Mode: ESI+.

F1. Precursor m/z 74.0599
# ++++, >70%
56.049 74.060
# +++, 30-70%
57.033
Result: Likely formula C3H7NO ([M+H]+, ion C3H8NO+). It comes off at 620 s. Energy setting: 50.
Fragment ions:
74.060 precursor
57.033 C3H5O+
56.049 C3H6N+
Chance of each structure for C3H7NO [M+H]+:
Aminoacetone, CC(=O)CN (39%)
Propanamide, CCC(N)=O (9%)
2-aminoprop-2-en-1-ol, C=C(N)CO (3%)
other (49%)

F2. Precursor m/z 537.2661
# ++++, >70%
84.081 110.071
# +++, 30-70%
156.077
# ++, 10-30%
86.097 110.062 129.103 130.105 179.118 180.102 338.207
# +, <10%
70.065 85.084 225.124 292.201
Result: By mass alone: 156.077 C6H10N3O2+, 129.103 C6H13N2O+, 110.071 C5H8N3+, 86.097 C5H12N+, 84.081 C5H10N+, 70.065 C4H8N+. Formula: undetermined. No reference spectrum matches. It comes off at 620 s. Energy setting: 50.

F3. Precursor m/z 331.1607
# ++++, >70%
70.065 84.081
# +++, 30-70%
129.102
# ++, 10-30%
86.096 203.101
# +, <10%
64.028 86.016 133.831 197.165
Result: Likely formula C13H22N4O6 ([M+H]+, ion C13H23N4O6+). Class: Polypeptides. It comes off at 620 s. Energy setting: 50.
Fragment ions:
197.165 C11H21N2O+
129.102 C6H13N2O+
86.096 C5H12N+
84.081 C5H10N+
70.065 C4H8N+

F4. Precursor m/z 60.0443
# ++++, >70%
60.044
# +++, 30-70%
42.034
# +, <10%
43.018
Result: Ion formula C2H6NO+; adduct and structure open. Possibly formed in the source. It comes off at 621 s. Energy setting: 50.
Fragment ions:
60.044 precursor
43.018 C2H3O+
42.034 C2H4N+

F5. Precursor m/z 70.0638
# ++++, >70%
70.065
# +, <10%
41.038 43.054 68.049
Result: Best ion formula, uncertain: C4H8N+. It comes off at 621 s. Energy setting: 50.
Fragment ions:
70.065 precursor
43.054 C3H7+
41.038 C3H5+

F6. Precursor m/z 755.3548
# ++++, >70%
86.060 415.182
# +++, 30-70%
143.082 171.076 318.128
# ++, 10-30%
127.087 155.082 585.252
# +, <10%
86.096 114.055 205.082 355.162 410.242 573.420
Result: By mass alone: 171.076 C7H11N2O3+, 155.082 C7H11N2O2+, 143.082 C6H11N2O2+, 127.087 C6H11N2O+, 114.055 C5H8NO2+, 86.096 C5H12N+, 86.060 C4H8NO+. Formula: undetermined. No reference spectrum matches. It comes off at 621 s. Energy setting: 50.

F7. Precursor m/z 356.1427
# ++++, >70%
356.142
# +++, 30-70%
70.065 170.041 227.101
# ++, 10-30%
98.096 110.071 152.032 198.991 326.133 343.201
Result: Likely formula C13H23N3O7 ([M+Na]+, ion C13H23N3NaO7+). A better scan would help confirm this. It comes off at 621 s. Energy setting: 50.
Fragment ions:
356.142 precursor
326.133 C12H21N3NaO6+
152.032 C5H7NNaO3+
110.071 C5H8N3+
98.096 C6H12N+
70.065 C4H8N+

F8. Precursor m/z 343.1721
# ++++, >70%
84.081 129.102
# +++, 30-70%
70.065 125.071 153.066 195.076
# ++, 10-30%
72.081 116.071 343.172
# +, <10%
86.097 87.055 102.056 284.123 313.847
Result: Best ion formula, uncertain: C13H23N6O5+. The call may need more than this one scan. The spectrum may be mixed. It comes off at 622 s. Energy setting: 50.
Fragment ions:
343.172 precursor
284.123 C12H18N3O5+
195.076 C9H11N2O3+
153.066 C7H9N2O2+
129.102 C6H13N2O+
125.071 C6H9N2O+
116.071 C5H10NO2+
102.056 C4H8NO2+
87.055 C3H7N2O+
86.097 C5H12N+
84.081 C5H10N+
72.081 C4H10N+
70.065 C4H8N+

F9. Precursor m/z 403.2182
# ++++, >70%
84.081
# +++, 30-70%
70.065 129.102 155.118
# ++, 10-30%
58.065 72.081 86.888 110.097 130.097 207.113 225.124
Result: Formula candidates: C17H31N4O7+ 0.86. Top candidate: [M+H]+ of C17H30N4O7. Under C17H31N4O7+: peaks explained: 225.124 C11H17N2O3+, 207.113 C11H15N2O2+, 155.118 C8H15N2O+, 130.097 C5H12N3O+, 129.102 C6H13N2O+, 110.097 C7H12N+, 84.081 C5H10N+, 72.081 C4H10N+, 70.065 C4H8N+, 58.065 C3H8N+. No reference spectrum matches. It comes off at 622 s. Energy setting: 50.

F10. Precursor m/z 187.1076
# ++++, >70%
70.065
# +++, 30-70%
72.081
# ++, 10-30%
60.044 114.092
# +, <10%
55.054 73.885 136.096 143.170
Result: Tentatively Alanyl-proline, CC(N)C(=O)N1CCCC1C(=O)O or a related isomer (C8H14N2O3, [M+H]+). Class: Carboxylic acids and derivatives. It comes off at 622 s. Energy setting: 50.
Fragment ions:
114.092 C6H12NO+
72.081 C4H10N+
70.065 C4H8N+
60.044 C2H6NO+
55.054 C4H7+
Chance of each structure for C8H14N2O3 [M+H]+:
Alanyl-proline, CC(N)C(=O)N1CCCC1C(=O)O (59%)
other (41%)

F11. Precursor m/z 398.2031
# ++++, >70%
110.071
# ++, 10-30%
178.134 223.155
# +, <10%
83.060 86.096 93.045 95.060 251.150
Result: Tentatively CCC(C)C(NC(=O)C(N)Cc1cnc[nH]1)C(=O)NC(CCC(=O)O)C(=O)O or a related isomer (C17H27N5O6, [M+H]+). It comes off at 622 s. Energy setting: 50.
Fragment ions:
251.150 C12H19N4O2+
223.155 C11H19N4O+
178.134 C10H16N3+
110.071 C5H8N3+
95.060 C5H7N2+
93.045 C5H5N2+
86.096 C5H12N+
83.060 C4H7N2+
Chance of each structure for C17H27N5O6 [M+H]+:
CCC(C)C(NC(=O)C(N)Cc1cnc[nH]1)C(=O)NC(CCC(=O)O)C(=O)O (40%)
CC(C)CC(NC(=O)C(N)Cc1cnc[nH]1)C(=O)NC(CCC(=O)O)C(=O)O (8%)
other (52%)

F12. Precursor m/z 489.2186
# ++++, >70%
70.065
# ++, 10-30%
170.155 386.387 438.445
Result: Likely formula C10H16N2O5 ([2M+H]+, ion C20H33N4O10+). Class: Carboxylic acids and derivatives. This ion alone may not settle the call. It comes off at 623 s. Energy setting: 50.
Fragment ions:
70.065 C4H8N+

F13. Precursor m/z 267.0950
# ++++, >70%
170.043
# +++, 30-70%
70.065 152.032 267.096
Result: Best ion formula, uncertain: C10H16N2NaO5+. Class: Carboxylic acids and derivatives. It comes off at 623 s. Energy setting: 50.
Fragment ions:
267.096 precursor
170.043 C5H9NNaO4+
152.032 C5H7NNaO3+
70.065 C4H8N+

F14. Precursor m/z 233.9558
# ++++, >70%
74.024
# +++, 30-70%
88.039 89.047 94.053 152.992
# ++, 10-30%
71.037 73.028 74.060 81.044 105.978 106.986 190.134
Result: Formula: undetermined. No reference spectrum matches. It comes off at 623 s. Energy setting: 50.

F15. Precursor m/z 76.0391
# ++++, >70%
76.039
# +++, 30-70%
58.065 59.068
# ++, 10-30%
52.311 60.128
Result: Best ion formula, uncertain: C2H6NO2+. It comes off at 623 s. Energy setting: 50.

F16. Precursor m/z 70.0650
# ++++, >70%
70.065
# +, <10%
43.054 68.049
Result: Ion formula C4H8N+; adduct and structure open. Possibly formed in the source. It comes off at 623 s. Energy setting: 50.
Fragment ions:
70.065 precursor
43.054 C3H7+

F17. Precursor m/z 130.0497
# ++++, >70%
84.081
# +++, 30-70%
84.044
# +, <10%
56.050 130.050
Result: Ion formula C5H8NO3+; adduct and structure open. Possibly formed in the source. Much of the strong signal is not assigned to this ion. The spectrum may be mixed. It comes off at 625 s. Energy setting: 50.

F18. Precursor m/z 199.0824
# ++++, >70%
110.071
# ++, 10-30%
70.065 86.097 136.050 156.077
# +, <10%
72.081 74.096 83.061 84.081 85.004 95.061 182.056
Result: [M+H]+ of C7H10N4O3; best candidate, uncertain: 2-(carbamoylamino)-3-(1H-imidazol-5-yl)propanoic acid, NC(=O)NC(Cc1cnc[nH]1)C(=O)O. Class: Carboxylic acids and derivatives. It comes off at 625 s. Energy setting: 50.
Fragment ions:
182.056 C7H8N3O3+
156.077 C6H10N3O2+
136.050 C6H6N3O+
110.071 C5H8N3+
95.061 C5H7N2+
85.004 C2HN2O2+
84.081 C5H10N+
83.061 C4H7N2+
72.081 C4H10N+
70.065 C4H8N+
Chance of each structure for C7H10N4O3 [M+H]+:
2-(carbamoylamino)-3-(1H-imidazol-5-yl)propanoic acid, NC(=O)NC(Cc1cnc[nH]1)C(=O)O (68%)
other (32%)

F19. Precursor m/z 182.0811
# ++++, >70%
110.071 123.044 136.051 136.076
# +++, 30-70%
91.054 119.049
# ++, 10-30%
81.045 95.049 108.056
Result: [M+H]+ of C9H11NO3; best candidate, uncertain: Tyrosine, NC(Cc1ccc(O)cc1)C(=O)O. Class: Carboxylic acids and derivatives. It comes off at 625 s. Energy setting: 50.
Fragment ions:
136.076 C8H10NO+
123.044 C7H7O2+
119.049 C8H7O+
95.049 C6H7O+
91.054 C7H7+
Chance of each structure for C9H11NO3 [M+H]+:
Tyrosine, NC(Cc1ccc(O)cc1)C(=O)O (68%)
other (32%)

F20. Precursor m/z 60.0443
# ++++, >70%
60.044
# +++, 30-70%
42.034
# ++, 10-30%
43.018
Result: Ion formula C2H6NO+; adduct and structure open. Possibly formed in the source. It comes off at 625 s. Energy setting: 50.
Fragment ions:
60.044 precursor
43.018 C2H3O+
42.034 C2H4N+

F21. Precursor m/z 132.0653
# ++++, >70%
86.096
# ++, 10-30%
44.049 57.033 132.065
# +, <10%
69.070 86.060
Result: Ion formula C5H10NO3+; adduct and structure open. Much of the strong signal is not assigned to this ion. The spectrum may be mixed. It comes off at 625 s. Energy setting: 50.

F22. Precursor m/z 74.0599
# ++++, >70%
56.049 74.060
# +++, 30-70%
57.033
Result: Likely formula C3H7NO ([M+H]+, ion C3H8NO+). It comes off at 625 s. Energy setting: 50.
Fragment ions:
74.060 precursor
57.033 C3H5O+
56.049 C3H6N+
Chance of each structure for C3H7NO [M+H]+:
Aminoacetone, CC(=O)CN (39%)
Propanamide, CCC(N)=O (9%)
2-aminoprop-2-en-1-ol, C=C(N)CO (3%)
other (49%)

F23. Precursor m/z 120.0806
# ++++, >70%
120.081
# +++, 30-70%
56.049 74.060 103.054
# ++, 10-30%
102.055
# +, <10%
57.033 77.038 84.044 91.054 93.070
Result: Ion formula C8H10N+; adduct and structure open. Possibly formed in the source. The spectrum may be mixed. It comes off at 625 s. Energy setting: 50.
Fragment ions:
120.081 precursor
103.054 C8H7+
93.070 C7H9+
91.054 C7H7+
77.038 C6H5+
56.049 C3H6N+

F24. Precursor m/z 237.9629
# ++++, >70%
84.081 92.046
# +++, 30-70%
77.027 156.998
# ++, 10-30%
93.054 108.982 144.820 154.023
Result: Formula: undetermined. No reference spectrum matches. It comes off at 626 s. Energy setting: 50.

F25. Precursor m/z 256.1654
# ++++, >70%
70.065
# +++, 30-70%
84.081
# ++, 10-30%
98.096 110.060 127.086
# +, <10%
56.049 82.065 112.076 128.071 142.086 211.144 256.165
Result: Best ion formula, uncertain: C12H22N3O3+. It comes off at 626 s. Energy setting: 50.
Fragment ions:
256.165 precursor
211.144 C11H19N2O2+
142.086 C7H12NO2+
128.071 C6H10NO2+
127.086 C6H11N2O+
112.076 C6H10NO+
110.060 C6H8NO+
98.096 C6H12N+
84.081 C5H10N+
82.065 C5H8N+
70.065 C4H8N+
56.049 C3H6N+

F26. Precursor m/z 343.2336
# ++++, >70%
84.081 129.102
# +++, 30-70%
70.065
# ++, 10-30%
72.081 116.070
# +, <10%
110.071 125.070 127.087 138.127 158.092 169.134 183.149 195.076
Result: Tentatively Lys-Val-Pro, CC(C)C(NC(=O)C(N)CCCCN)C(=O)N1CCCC1C(=O)O or a related isomer (C16H30N4O4, [M+H]+). It comes off at 626 s. Energy setting: 50.
Fragment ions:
183.149 C10H19N2O+
169.134 C9H17N2O+
158.092 C6H12N3O2+
138.127 C9H16N+
129.102 C6H13N2O+
127.087 C6H11N2O+
125.070 C6H9N2O+
116.070 C5H10NO2+
110.071 C5H8N3+
84.081 C5H10N+
72.081 C4H10N+
70.065 C4H8N+
Chance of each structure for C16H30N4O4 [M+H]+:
Lys-Val-Pro, CC(C)C(NC(=O)C(N)CCCCN)C(=O)N1CCCC1C(=O)O (38%)
Val-Lys-Pro, CC(C)C(N)C(=O)NC(CCCCN)C(=O)N1CCCC1C(=O)O (3%)
other (59%)

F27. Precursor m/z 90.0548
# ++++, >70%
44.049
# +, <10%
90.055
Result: Ion formula C3H8NO2+; adduct and structure open. Class: Carboxylic acids and derivatives. Possibly formed in the source. It comes off at 627 s. Energy setting: 50.
Fragment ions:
90.055 precursor
44.049 C2H6N+

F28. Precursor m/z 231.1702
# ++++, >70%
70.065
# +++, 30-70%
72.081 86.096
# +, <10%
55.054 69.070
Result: Tentatively ValylIsoleucine, CCC(C)C(NC(=O)C(N)C(C)C)C(=O)O or a related isomer (C11H22N2O3, [M+H]+). Class: Carboxylic acids and derivatives. It comes off at 627 s. Energy setting: 50.
Fragment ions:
86.096 C5H12N+
72.081 C4H10N+
70.065 C4H8N+
69.070 C5H9+
55.054 C4H7+

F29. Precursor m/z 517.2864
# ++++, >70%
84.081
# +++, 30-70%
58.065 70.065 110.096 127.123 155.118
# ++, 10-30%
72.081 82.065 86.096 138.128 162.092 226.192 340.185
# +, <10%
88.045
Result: By mass alone: 155.118 C8H15N2O+, 138.128 C9H16N+, 127.123 C7H15N2+, 110.096 C7H12N+, 86.096 C5H12N+, 84.081 C5H10N+, 82.065 C5H8N+, 72.081 C4H10N+, 70.065 C4H8N+, 58.065 C3H8N+. Formula: undetermined. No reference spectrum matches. It comes off at 627 s. Energy setting: 50.

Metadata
Sample origin: Escherichia coli
MS platform: Thermo Orbitrap Exploris 240
This injection: strain: clinical isolate; time: 0 h; material: culture supernatant; dose: 4x MIC
Data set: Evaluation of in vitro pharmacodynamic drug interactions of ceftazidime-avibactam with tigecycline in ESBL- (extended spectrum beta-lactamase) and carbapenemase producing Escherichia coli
